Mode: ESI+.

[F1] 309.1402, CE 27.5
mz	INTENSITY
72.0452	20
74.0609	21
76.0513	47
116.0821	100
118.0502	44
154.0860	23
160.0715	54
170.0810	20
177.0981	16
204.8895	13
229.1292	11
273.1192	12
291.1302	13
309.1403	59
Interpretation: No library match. No formula scored well. Mass differences fit H2O to 291.1302, 2 H2O to 273.1192, C5H8O4 to 177.0981. Low-mass fragments fit 118.0502 C4H8NO3+, 116.0821 C4H10N3O+.

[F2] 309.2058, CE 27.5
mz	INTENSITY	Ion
81.0707	9	C6H9+
109.0652	5	C7H9O+
111.0444	12	C6H7O2+ loss of C12H22O2
135.1168	4	C10H15+ loss of C8H14O4
137.0598	100	C8H9O2+ loss of C10H20O2
147.1163	4
149.0958	4
161.0957	4	C11H13O+ loss of C7H16O3
175.1116	4	C12H15O+ loss of C6H14O3
203.1795	4	C15H23+ loss of C3H6O4
231.1741	5	C16H23O+ loss of C2H6O3
249.1846	5	C16H25O2+ loss of C2H4O2
277.1799	56	C17H25O3+ loss of CH4O
295.1899	8	C17H27O4+ loss of CH2
Interpretation: C18H29O4+; most likely C18H28O4 as [M+H]+. No structure assigned. (p = 0.79).

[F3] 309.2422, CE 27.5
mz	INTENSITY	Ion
67.0551	24	C5H7+
71.0863	100	C5H11+
79.0550	22	C6H7+
81.0707	33	C6H9+
93.0704	31	C7H9+
95.0862	26	C7H11+
99.0809	65	C6H11O+
105.0703	24	C8H9+
107.0858	19	C8H11+
151.1119	48	C10H15O+ loss of C9H18O2
161.1324	23	C12H17+ loss of C7H16O3
179.1434	21	C12H19O+ loss of C7H14O2
277.2159	90	C18H29O2+ loss of CH4O
309.2415	24	precursor
Interpretation: Tentatively the lipid FA 18:3;O methyl ester (C19H32O3, [M+H]+). (p = 0.64).

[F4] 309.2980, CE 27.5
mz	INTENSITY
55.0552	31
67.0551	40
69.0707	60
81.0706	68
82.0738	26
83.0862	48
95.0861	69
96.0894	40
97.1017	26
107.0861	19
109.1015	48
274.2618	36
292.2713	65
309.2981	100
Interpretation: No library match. No formula scored well. Mass differences fit NH3 to 292.2713, H2O + NH3 to 274.2618. Low-mass fragments fit 109.1015 C8H13+, 107.0861 C8H11+, 97.1017 C7H13+, 95.0861 C7H11+, 83.0862 C6H11+.

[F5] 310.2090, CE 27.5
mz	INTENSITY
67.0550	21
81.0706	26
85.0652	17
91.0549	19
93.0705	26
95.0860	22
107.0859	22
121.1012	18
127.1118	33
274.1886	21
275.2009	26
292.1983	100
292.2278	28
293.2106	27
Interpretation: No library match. No formula scored well. Mass differences fit H2O to 292.1983, 2 H2O to 274.1886. Low-mass fragments fit 127.1118 C8H15O+, 107.0859 C8H11+, 95.0860 C7H11+, 93.0705 C7H9+, 91.0549 C7H7+, 85.0652 C5H9O+, 81.0706 C6H9+. Often a marker: 91.0549 (benzyl or tropylium); isomers are possible.

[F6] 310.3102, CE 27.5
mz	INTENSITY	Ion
57.0707	1	C4H9+
69.0706	1	C5H9+
71.0863	1	C5H11+
72.0816	9	C4H10N+
83.0863	1	C6H11+
95.0861	1	C7H11+
97.1018	1	C7H13+
142.1227	1	C8H16NO+ loss of C12H24
310.3103	100	precursor
Interpretation: [M+H]+ of C20H39NO; probably 1-Hexadecanoylpyrrolidine, CCCCCCCCCCCCCCCC(=O)N1CCCC1 or a near isomer. Class: Pyrrolidines. (p = 0.71).
Chance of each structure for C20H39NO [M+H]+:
  1-Hexadecanoylpyrrolidine, CCCCCCCCCCCCCCCC(=O)N1CCCC1, p=0.71
  none of these, p=0.29

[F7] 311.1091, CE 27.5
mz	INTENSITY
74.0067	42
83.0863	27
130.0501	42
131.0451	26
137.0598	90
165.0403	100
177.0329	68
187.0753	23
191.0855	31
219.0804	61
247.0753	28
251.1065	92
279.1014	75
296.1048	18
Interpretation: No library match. No formula scored well. Mass differences fit C6H12O6 to 131.0451. Low-mass fragments fit 130.0501 C5H8NO3+, 83.0863 C6H11+.

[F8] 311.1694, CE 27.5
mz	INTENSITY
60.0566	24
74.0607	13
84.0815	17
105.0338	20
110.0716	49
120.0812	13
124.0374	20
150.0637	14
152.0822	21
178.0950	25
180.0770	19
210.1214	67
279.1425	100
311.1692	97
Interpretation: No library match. No formula scored well. Low-mass fragments fit 110.0716 C5H8N3+, 84.0815 C5H10N+, 74.0607 C3H8NO+. Often a marker: 110.0716 (histidine immonium), 84.0815 (lysine or pipecolate immonium); isomers are possible.

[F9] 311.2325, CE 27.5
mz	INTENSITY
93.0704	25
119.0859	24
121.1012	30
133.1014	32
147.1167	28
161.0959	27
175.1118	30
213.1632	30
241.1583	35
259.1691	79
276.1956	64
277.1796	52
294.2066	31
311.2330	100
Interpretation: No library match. Ranked ion formulas (unconfirmed): C17H31N2O3+ 0.91. Top candidate: [M+H]+ of C17H30N2O3. If C17H31N2O3+: fragment formulas: 294.2066 C17H28NO3+, 276.1956 C17H26NO2+, 213.1632 C16H21+, 161.0959 C11H13O+, 147.1167 C11H15+, 133.1014 C10H13+, 121.1012 C9H13+, 119.0859 C9H11+, 93.0704 C7H9+. Mass differences fit NH3 to 294.2066, H2O + NH3 to 276.1956.

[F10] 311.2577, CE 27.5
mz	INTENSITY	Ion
55.0552	32	C4H7+
57.0345	15	C3H5O+
57.0709	19	C4H9+
69.0708	45	C5H9+
71.0865	13	C5H11+
81.0708	11	C6H9+
83.0863	39	C6H11+
93.0704	5	C7H9+
95.0862	5	C7H11+
97.1017	24	C7H13+
109.1020	5	C8H13+
111.1172	5	C8H15+
121.1017	5	C9H13+ loss of C10H22O3
311.2582	100	precursor
Interpretation: Ion formula probably C19H35O3+. The call may need more than this one scan. (p = 0.71).

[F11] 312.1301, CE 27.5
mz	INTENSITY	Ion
70.0659	2
180.0880	100	C7H10N5O+ loss of C5H8O4
Interpretation: C12H18N5O5+; most likely C12H17N5O5 as [M+H]+. No structure assigned. Class: Purine nucleosides. (p = 0.89).
Chance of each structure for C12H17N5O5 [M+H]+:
  N2,N2-Dimethylguanosine, CN(C)c1nc2c(ncn2C2OC(CO)C(O)C2O)c(=O)[nH]1, p=0.30
  OCCNc1ncnc2c1ncn2C1OC(CO)C(O)C1O, p=0.04
  none of these, p=0.66

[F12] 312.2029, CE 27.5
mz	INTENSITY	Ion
69.0706	29	C5H9+
70.0659	70	C4H8N+
72.0815	7	C4H10N+
98.0969	31	C6H12N+
112.0873	67	C5H10N3+
114.1029	8	C5H12N3+ loss of C9H14N2O3
124.0756	19	C7H10NO+ loss of C7H16N4O2
141.1021	18	C7H13N2O+ loss of C7H13N3O2
153.1385	9	C9H17N2+ loss of C5H9N3O3
160.0717	10	C5H10N3O3+ loss of C9H16N2
166.0975	60	C8H12N3O+ loss of C6H14N2O2
180.1494	100	C10H18N3+ loss of C4H8N2O3
268.2131	33	C13H26N5O+ loss of CO2
312.2033	63	precursor
Interpretation: Ion formula probably C14H26N5O3+. (p = 0.81).

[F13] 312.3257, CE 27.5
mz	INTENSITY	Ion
51.8986	2
55.0551	4	C4H7+
57.0708	2	C4H9+
58.0664	2
62.0608	8	C2H8NO+
69.0708	8	C5H9+
71.0865	2	C5H11+
83.0863	2	C6H11+
97.1021	2	C7H13+
157.9329	2
180.9461	2
280.8346	2
304.8251	3
312.3260	100	precursor
Interpretation: Ion formula probably C20H42NO+. The call may need more than this one scan. (p = 0.55).

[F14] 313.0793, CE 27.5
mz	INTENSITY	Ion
60.0564	3
151.0394	6	C8H7O3+ loss of C6H7N2NaO2
181.0739	8	C10H10N2Na+ loss of C4H4O5
227.0789	4
269.0896	99	C13H14N2NaO3+ loss of CO2
313.0792	100	precursor
Interpretation: Tentatively Malonyltryptophan, O=C(O)CC(=O)NC(Cc1c[nH]c2ccccc12)C(=O)O (C14H14N2O5, [M+Na]+). Class: Carboxylic acids and derivatives. (p = 0.61).
Chance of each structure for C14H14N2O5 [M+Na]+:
  Malonyltryptophan, O=C(O)CC(=O)NC(Cc1c[nH]c2ccccc12)C(=O)O, p=0.61
  none of these, p=0.39

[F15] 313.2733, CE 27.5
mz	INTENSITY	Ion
55.0550	4	C4H7+
57.0344	10	C3H5O+
57.0708	32	C4H9+
67.0550	7	C5H7+
69.0707	6	C5H9+
71.0863	28	C5H11+
81.0706	10	C6H9+
83.0860	7	C6H11+
85.1019	14	C6H13+
95.0860	13	C7H11+
97.1016	4	C7H13+
109.1016	5	C8H13+
257.2465	2
313.2736	100	precursor
Interpretation: Probably MG 16:0, C19H38O4, as [M+H-H2O]+. (p = 0.84).

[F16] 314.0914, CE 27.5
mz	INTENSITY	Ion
70.0659	23	C4H8N+
74.0608	4	C3H8NO+
84.0450	9	C4H6NO+
97.0289	44	C5H5O2+
110.0715	5	C5H8N3+
115.0870	8	C5H11N2O+ loss of C6H5N3O3S
116.0710	13	C5H10NO2+ loss of C6H6N4O2S
121.0651	9	C8H9O+ loss of C3H7N5O3S
136.0618	100	C5H6N5+ loss of C6H10O4S
157.0970	5	C7H13N2O2+ loss of C4H3N3O2S
164.0568	6	C6H6N5O+ loss of C5H10O3S
199.1212	5
213.1235	5
314.0911	19	precursor
Interpretation: Tentatively 5'-Deoxy-5'-(methylsulfinyl)adenosine, C[S+]([O-])CC1OC(n2cnc3c(N)ncnc32)C(O)C1O (C11H15N5O4S, [M+H]+). Class: 5'-deoxyribonucleosides. (p = 0.67).
Chance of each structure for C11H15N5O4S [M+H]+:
  5'-Deoxy-5'-(methylsulfinyl)adenosine, C[S+]([O-])CC1OC(n2cnc3c(N)ncnc32)C(O)C1O, p=0.67
  none of these, p=0.33

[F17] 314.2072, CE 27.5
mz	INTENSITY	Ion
58.0661	26	C3H8N+
107.0496	10	C7H7O+
133.0609	16	C4H9N2O3+ loss of C11H19NO
149.0057	11
182.1540	79	C11H20NO+ loss of C4H8N2O3
199.1807	12	C11H23N2O+ loss of C4H5NO3
206.1544	17	C13H20NO+ loss of C2H8N2O3
208.1696	17	C13H22NO+ loss of C2H6N2O3
209.0266	23
225.1955	11
234.1489	100	C14H20NO2+ loss of CH8N2O2
251.1750	14	C14H23N2O2+ loss of CH5NO2
252.1593	12	C14H22NO3+ loss of CH6N2O
314.2076	100	precursor
Interpretation: Ion formula probably C15H28N3O4+. (p = 0.65).

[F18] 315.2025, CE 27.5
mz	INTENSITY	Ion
72.0453	2
76.0513	23
79.0550	2
83.0499	6	C5H7O+
93.0705	3	C7H9+
96.0564	3	C4H6N3+
97.0646	5	C6H9O+
102.0555	2
118.0502	7	C4H8NO3+ loss of C10H19N3O
139.1117	62	C9H15O+ loss of C5H12N4O3
160.0717	14	C5H10N3O3+ loss of C9H17NO
177.0980	19	C5H13N4O3+ loss of C9H14O
214.1549	14	C10H20N3O2+ loss of C4H7NO2
315.2027	100	precursor
Interpretation: Ion formula probably C14H27N4O4+. (p = 0.51).

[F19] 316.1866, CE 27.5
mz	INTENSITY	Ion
60.0453	9	C2H6NO+
70.0660	33	C4H8N+
86.0971	42	C5H12N+
87.0558	7	C3H7N2O+
116.0709	100	C5H10NO2+
128.1071	4	C7H14NO+ loss of C7H12N2O4
157.0974	3
173.1284	48	C8H17N2O2+ loss of C6H9NO3
188.0700	4	C11H10NO2+ loss of C3H16N2O3
201.1232	11	C9H17N2O3+ loss of C5H9NO2
229.1548	3
316.1851	6	precursor
Interpretation: C14H26N3O5+; most likely C14H25N3O5 as [M+H]+. No structure assigned. Class: Carboxylic acids and derivatives. (p = 1.00).
Chance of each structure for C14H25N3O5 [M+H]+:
  Ser-Ile-Pro, CCC(C)C(NC(=O)C(N)CO)C(=O)N1CCCC1C(=O)O, p=0.22
  Ser-Leu-Pro, CC(C)CC(NC(=O)C(N)CO)C(=O)N1CCCC1C(=O)O, p=0.17
  none of these, p=0.61

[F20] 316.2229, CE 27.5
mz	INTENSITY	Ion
56.0504	50	C3H6N+
69.0707	10	C5H9+
74.0608	45	C3H8NO+
81.0706	10	C6H9+
93.0705	15	C7H9+
102.0554	12	C4H8NO2+
107.0860	13	C8H11+
120.0658	17	C4H10NO3+ loss of C11H20N2O
135.1169	13	C10H15+ loss of C5H15N3O4
152.1435	41	C10H18N+ loss of C5H12N2O4
180.1381	12	C11H18NO+ loss of C4H12N2O3
198.1491	14	C11H20NO2+ loss of C4H10N2O2
215.1759	14	C11H23N2O2+ loss of C4H7NO2
316.2230	100	precursor
Interpretation: Ion formula probably C15H30N3O4+. (p = 0.84).

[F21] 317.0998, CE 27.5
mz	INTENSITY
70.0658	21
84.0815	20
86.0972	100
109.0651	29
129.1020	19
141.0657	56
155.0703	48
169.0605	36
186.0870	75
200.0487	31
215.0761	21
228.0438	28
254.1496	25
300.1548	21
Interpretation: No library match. No formula scored well. Low-mass fragments fit 169.0605 C7H9N2O3+, 155.0703 C8H11O3+, 141.0657 C6H9N2O2+, 109.0651 C7H9O+, 84.0815 C5H10N+, 70.0658 C4H8N+. Often a marker: 84.0815 (lysine or pipecolate immonium), 70.0658 (proline immonium); isomers are possible.

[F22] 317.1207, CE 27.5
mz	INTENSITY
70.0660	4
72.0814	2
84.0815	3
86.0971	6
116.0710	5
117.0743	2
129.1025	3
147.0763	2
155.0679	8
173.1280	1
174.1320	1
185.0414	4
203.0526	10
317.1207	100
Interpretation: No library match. No formula scored well. Mass differences fit C6H10O5 to 155.0679. Low-mass fragments fit 147.0763 C5H11N2O3+, 129.1025 C6H13N2O+, 116.0710 C5H10NO2+, 86.0971 C5H12N+, 84.0815 C5H10N+, 72.0814 C4H10N+. Often a marker: 86.0971 (leucine or isoleucine immonium), 84.0815 (lysine or pipecolate immonium); isomers are possible.

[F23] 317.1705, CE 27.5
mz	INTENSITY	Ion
56.0505	14	C3H6N+
58.0661	37	C3H8N+
82.0295	58	C4H4NO+
86.0971	99	C5H12N+
98.0605	35	C5H8NO+
114.0553	62	C5H8NO2+
132.1020	100	C6H14NO2+ loss of C8H11NO4
142.0500	79	C6H8NO3+ loss of C8H17NO3
167.1179	19	C9H15N2O+ loss of C5H10O5
170.1175	16	C9H16NO2+ loss of C5H9NO4
227.1390	16	C11H19N2O3+ loss of C3H6O3
257.1494	56	C12H21N2O4+ loss of C2H4O2
273.1444	57	C12H21N2O5+ loss of C2H4O
317.1705	63	precursor
Interpretation: C14H25N2O6+; most likely C14H24N2O6 as [M+H]+. No structure assigned. (p = 0.85).

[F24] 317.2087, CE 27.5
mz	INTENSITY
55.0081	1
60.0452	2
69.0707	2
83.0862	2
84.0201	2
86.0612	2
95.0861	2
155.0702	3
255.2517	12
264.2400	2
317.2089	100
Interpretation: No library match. No formula scored well. Low-mass fragments fit 155.0702 C8H11O3+, 95.0861 C7H11+, 83.0862 C6H11+.

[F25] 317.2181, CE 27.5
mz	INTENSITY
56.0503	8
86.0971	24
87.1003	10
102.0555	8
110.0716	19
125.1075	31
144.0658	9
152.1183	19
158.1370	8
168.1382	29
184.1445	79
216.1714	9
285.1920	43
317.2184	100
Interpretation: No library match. Ranked ion formulas (unconfirmed): C14H29N4O4+ 0.36. Mass differences fit CH4O to 285.1920. Low-mass fragments fit 168.1382 C10H18NO+, 152.1183 C8H14N3+, 144.0658 C6H10NO3+, 125.1075 C7H13N2+, 110.0716 C5H8N3+, 102.0555 C4H8NO2+, 86.0971 C5H12N+. Often a marker: 110.0716 (histidine immonium), 86.0971 (leucine or isoleucine immonium); isomers are possible.

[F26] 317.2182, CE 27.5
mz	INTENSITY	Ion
69.0456	18	C3H5N2+
71.0500	8	C4H7O+
74.0244	7	C2H4NO2+
74.0608	6	C3H8NO+
96.0561	27	C4H6N3+
116.0822	10	C4H10N3O+
116.1075	14	C6H14NO+
128.0819	7	C5H10N3O+ loss of C9H19NO3
166.1338	9	C9H16N3+ loss of C5H13NO4
184.1444	94	C9H18N3O+ loss of C5H11NO3
216.1711	11	C10H22N3O2+ loss of C4H7NO2
268.1662	9	C13H22N3O3+ loss of CH7NO
285.1920	68	C13H25N4O3+ loss of CH4O
317.2183	100	precursor
Interpretation: C14H29N4O4+; most likely C14H28N4O4 as [M+H]+. No structure assigned. (p = 0.76).

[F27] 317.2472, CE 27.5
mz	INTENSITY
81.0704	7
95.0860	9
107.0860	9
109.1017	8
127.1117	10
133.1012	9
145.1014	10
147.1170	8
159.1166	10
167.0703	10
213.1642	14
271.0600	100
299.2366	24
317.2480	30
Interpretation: C21H33O2+; most likely C21H32O2 as [M+H]+. No structure assigned.

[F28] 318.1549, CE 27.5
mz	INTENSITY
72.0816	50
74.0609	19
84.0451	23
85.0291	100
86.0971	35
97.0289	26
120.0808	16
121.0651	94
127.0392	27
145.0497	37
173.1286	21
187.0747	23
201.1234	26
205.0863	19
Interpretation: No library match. No formula scored well. Low-mass fragments fit 173.1286 C8H17N2O2+, 145.0497 C6H9O4+, 127.0392 C6H7O3+, 121.0651 C8H9O+, 120.0808 C8H10N+, 97.0289 C5H5O2+, 86.0971 C5H12N+, 85.0291 C4H5O2+, 84.0451 C4H6NO+. Often a marker: 120.0808 (phenylalanine immonium), 86.0971 (leucine or isoleucine immonium), 84.0451 (glutamate or glutamine fragment); isomers are possible.

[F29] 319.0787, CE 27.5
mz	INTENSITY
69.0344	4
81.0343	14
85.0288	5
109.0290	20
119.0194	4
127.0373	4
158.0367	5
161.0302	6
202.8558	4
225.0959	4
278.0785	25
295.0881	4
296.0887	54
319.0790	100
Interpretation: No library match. Ranked ion formulas (unconfirmed): C14H16NaO7+ 0.25. Low-mass fragments fit 109.0290 C6H5O2+, 85.0288 C4H5O2+.

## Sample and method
Species named by the depositors: Astragalus membranaceus
MS platform: Q Exactive
Study: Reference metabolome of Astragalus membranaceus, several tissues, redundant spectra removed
